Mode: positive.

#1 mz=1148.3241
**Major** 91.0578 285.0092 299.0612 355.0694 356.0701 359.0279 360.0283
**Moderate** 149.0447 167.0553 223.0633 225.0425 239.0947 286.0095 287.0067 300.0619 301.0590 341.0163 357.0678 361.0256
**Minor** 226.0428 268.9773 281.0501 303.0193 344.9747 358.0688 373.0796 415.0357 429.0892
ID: Likely siloxane background ion. Estimated probability 0.95. tR 9.5 min.

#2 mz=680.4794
**Major** 495.2655 [C30H40O4P+] 551.3281 [C34H48O4P+]
**Moderate** 439.2027 496.2686 552.3313 607.3905 [C38H56O4P+ (C4H11N lost)]
**Minor** 57.0704 440.2071 497.2712 553.3334 608.3936
ID: [M+NH4]+ of C42H63O4P; a weak lead is Tris(2,4-di-tert-butylphenyl)phosphate, CC(C)(C)c1ccc(OP(=O)(Oc2ccc(C(C)(C)C)cc2C(C)(C)C)Oc2ccc(C(C)(C)C)cc2C(C)(C)C)c(C(C)(C)C)c1 or something close to it. Estimated probability 0.65. tR 9.6 min.
Structure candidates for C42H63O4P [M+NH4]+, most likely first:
  Tris(2,4-di-tert-butylphenyl)phosphate, CC(C)(C)c1ccc(OP(=O)(Oc2ccc(C(C)(C)C)cc2C(C)(C)C)Oc2ccc(C(C)(C)C)cc2C(C)(C)C)c(C(C)(C)C)c1 0.43
  tris(3,5-ditert-butylphenyl) phosphate, CC(C)(C)c1cc(OP(=O)(Oc2cc(C(C)(C)C)cc(C(C)(C)C)c2)Oc2cc(C(C)(C)C)cc(C(C)(C)C)c2)cc(C(C)(C)C)c1 0.05
  other 0.52

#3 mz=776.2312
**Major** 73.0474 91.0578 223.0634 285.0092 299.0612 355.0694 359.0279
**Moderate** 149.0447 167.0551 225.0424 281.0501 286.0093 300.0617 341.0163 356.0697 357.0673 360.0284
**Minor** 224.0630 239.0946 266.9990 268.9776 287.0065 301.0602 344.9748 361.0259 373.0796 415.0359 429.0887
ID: Likely siloxane background ion. Estimated probability 0.95. tR 9.5 min.

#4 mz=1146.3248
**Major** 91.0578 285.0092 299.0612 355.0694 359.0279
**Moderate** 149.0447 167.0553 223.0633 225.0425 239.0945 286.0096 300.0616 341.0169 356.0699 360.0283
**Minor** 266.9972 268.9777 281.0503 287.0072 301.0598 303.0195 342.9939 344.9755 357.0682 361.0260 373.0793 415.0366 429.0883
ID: Likely siloxane background ion. Estimated probability 0.95. tR 9.5 min.

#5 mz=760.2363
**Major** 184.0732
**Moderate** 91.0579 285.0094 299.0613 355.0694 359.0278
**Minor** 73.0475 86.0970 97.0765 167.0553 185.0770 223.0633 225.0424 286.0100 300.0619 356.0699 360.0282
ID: Likely siloxane background ion. Estimated probability 0.95. tR 9.6 min.

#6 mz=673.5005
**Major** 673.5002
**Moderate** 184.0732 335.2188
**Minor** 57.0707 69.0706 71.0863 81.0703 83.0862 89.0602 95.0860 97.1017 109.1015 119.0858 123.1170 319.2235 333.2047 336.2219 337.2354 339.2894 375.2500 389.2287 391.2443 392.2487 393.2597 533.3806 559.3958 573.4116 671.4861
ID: Low-mass fragments fit 123.1170 C9H15+, 109.1015 C8H13+, 97.1017 C7H13+, 95.0860 C7H11+, 89.0602 C4H9O2+, 81.0703 C6H9+. No confident formula. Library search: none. tR 9.5 min.

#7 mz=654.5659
**Major** 81.0704 [C6H9+] 83.0860 [C6H11+] 95.0859 [C7H11+] 97.1015 [C7H13+] 109.1014 [C8H13+] 339.2888
**Moderate** 57.0707 [C4H9+] 67.0549 [C5H7+] 69.0706 [C5H9+] 71.0862 [C5H11+] 85.1017 [C6H13+] 93.0702 [C7H9+] 107.0858 [C8H11+] 111.1170 [C8H15+] 121.1012 [C9H13+] 123.1170 [C9H15+] 135.1168 [C10H15+] 137.1324 [C10H17+] 149.1323 [C11H17+] 155.1427 [C10H19O+] 161.1319 [C12H17+] 245.2261 [C18H29+] 263.2368 [C18H31O+] 283.2628 [C18H35O2+] 337.2724 340.2922 355.2852 [C21H39O4+] 601.5175
ID: Ion formula C39H76NO6+; adduct and structure open. Estimated probability 0.96. tR 9.5 min.

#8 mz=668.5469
**Major** 67.0550 [C5H7+] 69.0706 [C5H9+] 81.0704 [C6H9+] 83.0861 [C6H11+] 93.0703 [C7H9+] 95.0859 [C7H11+] 97.1016 [C7H13+] 109.1014 [C8H13+] 121.1013 [C9H13+] 135.1167 [C10H15+] 149.1323 [C11H17+] 339.2889 493.3874 533.4201
**Moderate** 57.0707 [C4H9+] 71.0862 [C5H11+] 99.0808 [C6H11O+] 107.0858 [C8H11+] 119.0856 [C9H11+] 123.1169 [C9H15+] 133.1010 [C10H13+] 159.1169 [C12H15+] 173.1171 [C9H17O3+] 229.1436 [C12H21O4+] 265.2515 277.2156 337.2728 340.2924
ID: Ion formula probably C39H74NO7+. Estimated probability 0.85. tR 9.5 min.

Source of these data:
Listed for the study as a whole: Alternaria sp. CIGOM4, Penicillium echinulatum CONTIG4, Biatriospora sp. CIGOM2, Penicillium sp. CIGOM10
MS platform: Q Exactive Plus
Sample: extract: methanol-chloroform 1:1, defatted with hexane; material: fungal solid rice culture extract
Data set: SELECTED DEEP SEA SEDIMENT FUNGI CIGOM 20211012
